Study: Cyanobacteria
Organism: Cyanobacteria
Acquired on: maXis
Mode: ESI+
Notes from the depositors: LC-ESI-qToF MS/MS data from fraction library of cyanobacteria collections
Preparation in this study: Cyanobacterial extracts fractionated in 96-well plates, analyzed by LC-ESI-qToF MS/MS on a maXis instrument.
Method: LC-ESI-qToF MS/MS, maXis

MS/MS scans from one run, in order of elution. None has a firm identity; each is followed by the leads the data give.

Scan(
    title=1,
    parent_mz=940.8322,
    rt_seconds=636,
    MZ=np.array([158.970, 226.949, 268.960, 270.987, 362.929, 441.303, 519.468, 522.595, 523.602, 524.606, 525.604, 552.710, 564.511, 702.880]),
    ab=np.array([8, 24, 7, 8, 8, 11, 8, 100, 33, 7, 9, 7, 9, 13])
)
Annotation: Fragment formulas: 564.511 C39H66NO+, 522.595 C36H76N+. Tentative composition C60H110NO6+. Estimated probability 0.75.

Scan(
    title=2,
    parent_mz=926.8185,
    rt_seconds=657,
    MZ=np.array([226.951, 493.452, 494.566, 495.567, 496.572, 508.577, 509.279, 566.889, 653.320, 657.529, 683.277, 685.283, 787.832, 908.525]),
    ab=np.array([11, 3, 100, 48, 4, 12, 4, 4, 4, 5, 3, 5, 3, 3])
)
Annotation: Tentative composition C59H108NO6+. Estimated probability 0.75.

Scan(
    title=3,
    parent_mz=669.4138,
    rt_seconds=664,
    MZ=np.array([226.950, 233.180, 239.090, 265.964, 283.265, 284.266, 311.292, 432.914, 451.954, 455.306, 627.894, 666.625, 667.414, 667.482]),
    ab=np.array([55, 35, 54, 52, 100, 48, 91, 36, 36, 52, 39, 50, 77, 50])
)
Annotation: Tentative composition C32H61O14+. The call may need more than this one scan.

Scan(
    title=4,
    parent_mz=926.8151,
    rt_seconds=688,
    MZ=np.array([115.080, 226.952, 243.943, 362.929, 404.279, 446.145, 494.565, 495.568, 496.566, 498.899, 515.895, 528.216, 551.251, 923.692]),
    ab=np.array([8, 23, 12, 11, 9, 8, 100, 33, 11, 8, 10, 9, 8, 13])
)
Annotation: Fragment formulas: 494.565 C34H72N+, 404.279 C24H38NO4+. Tentative composition C59H108NO6+.

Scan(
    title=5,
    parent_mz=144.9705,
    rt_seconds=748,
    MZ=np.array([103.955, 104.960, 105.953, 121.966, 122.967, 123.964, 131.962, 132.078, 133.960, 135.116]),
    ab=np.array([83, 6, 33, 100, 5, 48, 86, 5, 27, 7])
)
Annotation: Reads as inorganic or metal-containing ion. Estimated probability 0.80.
